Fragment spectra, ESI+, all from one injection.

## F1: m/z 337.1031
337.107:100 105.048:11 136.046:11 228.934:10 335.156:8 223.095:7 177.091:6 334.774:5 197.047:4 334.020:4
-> Ion formula probably C18H18NaO5+. This ion alone may not settle the call. Elutes at 5.1 min.

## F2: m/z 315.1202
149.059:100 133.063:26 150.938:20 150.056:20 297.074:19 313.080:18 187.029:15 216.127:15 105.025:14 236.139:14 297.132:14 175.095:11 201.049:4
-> Ion formula probably C18H19O5+. A better scan would help confirm this. Some main peaks are unassigned, so the spectrum may be mixed. Elutes at 5.2 min.

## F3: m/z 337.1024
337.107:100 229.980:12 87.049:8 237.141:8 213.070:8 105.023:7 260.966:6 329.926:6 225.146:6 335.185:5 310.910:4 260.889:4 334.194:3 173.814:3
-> Ion formula probably C18H18NaO5+. This ion alone may not settle the call. Elutes at 5.1 min.

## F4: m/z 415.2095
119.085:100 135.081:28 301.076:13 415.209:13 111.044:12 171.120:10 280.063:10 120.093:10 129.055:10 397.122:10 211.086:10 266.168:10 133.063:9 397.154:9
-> C24H31O6+; most likely C24H30O6 as [M+H]+. No structure assigned. A better scan would help confirm this. Elutes at 5.2 min.
Peak assignments: 415.209 precursor; 135.081 C9H11O+; 129.055 C6H9O3+; 119.085 C9H11+; 111.044 C6H7O2+

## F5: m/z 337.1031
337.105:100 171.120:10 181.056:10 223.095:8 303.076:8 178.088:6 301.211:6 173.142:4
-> Ion formula probably C18H18NaO5+. This ion alone may not settle the call. Elutes at 5.1 min.

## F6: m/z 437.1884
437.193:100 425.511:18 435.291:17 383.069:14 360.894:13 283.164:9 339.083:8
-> Ion formula probably C24H30NaO6+. This ion alone may not settle the call. Elutes at 5.2 min.

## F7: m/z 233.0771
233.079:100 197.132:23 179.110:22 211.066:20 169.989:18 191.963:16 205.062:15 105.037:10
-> Ion formula probably C11H14NaO4+. A better scan would help confirm this. Some main peaks are unassigned, so the spectrum may be mixed. Elutes at 5.1 min.

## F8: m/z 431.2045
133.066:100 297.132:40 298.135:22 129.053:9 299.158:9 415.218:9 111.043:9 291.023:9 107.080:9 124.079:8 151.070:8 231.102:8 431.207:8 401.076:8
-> C24H31O7+; most likely C24H30O7 as [M+H]+. No structure assigned. A better scan would help confirm this. Elutes at 5.0 min.
Peak assignments: 431.207 precursor; 297.132 C15H21O6+; 231.102 C14H15O3+; 133.066 C9H9O+; 111.043 C6H7O2+

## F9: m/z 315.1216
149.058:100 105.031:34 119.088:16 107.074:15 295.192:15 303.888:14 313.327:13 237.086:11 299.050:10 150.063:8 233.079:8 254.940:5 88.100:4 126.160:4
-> Likely Diethylene glycol dibenzoate, O=C(OCCOCCOC(=O)c1ccccc1)c1ccccc1 (C18H18O5, [M+H]+). Some main peaks are unassigned, so the spectrum may be mixed. Elutes at 5.1 min.

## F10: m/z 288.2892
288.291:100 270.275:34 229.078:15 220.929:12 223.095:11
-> Ion formula probably C17H38NO2+. A better scan would help confirm this. Elutes at 4.9 min.

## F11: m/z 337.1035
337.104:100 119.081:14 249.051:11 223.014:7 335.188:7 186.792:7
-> Likely Diethylene glycol dibenzoate, O=C(OCCOCCOC(=O)c1ccccc1)c1ccccc1 (C18H18O5, [M+Na]+). This ion alone may not settle the call. Elutes at 5.1 min.
Peak assignments: 337.104 precursor; 249.051 C14H10NaO3+ loss of C4H8O2

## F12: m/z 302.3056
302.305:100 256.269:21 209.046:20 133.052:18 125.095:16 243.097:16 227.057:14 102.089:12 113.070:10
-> Ion formula probably C18H40NO2+. Elutes at 5.2 min.

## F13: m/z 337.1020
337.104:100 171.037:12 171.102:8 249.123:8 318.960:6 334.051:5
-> Ion formula probably C18H18NaO5+. This ion alone may not settle the call. Elutes at 5.2 min.

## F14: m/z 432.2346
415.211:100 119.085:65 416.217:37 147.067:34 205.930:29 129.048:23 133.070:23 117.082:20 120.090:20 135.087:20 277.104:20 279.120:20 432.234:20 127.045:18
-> Ion formula C24H34NO6+; adduct and structure open. A better scan would help confirm this. Elutes at 5.2 min.
Peak assignments: 432.234 precursor; 415.211 C24H31O6+ loss of NH3; 279.120 C15H19O5+; 277.104 C15H17O5+; 147.067 C6H11O4+; 119.085 C9H11+

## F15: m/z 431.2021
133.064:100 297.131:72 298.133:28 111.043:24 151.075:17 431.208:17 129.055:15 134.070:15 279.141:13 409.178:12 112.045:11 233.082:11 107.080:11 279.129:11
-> C24H31O7+; most likely C24H30O7 as [M+H]+. No structure assigned. A better scan would help confirm this. Elutes at 4.9 min.
Peak assignments: 431.208 precursor; 297.131 C15H21O6+; 233.082 C13H13O4+; 151.075 C9H11O2+; 133.064 C9H9O+; 129.055 C6H9O3+; 111.043 C6H7O2+

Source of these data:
Instrument: maXis
Study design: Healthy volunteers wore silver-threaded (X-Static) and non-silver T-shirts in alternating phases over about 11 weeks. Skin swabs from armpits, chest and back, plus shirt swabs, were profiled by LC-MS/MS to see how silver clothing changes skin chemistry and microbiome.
Run type: blank
Method: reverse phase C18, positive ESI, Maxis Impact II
Project: Lululemon clothes study
Accession: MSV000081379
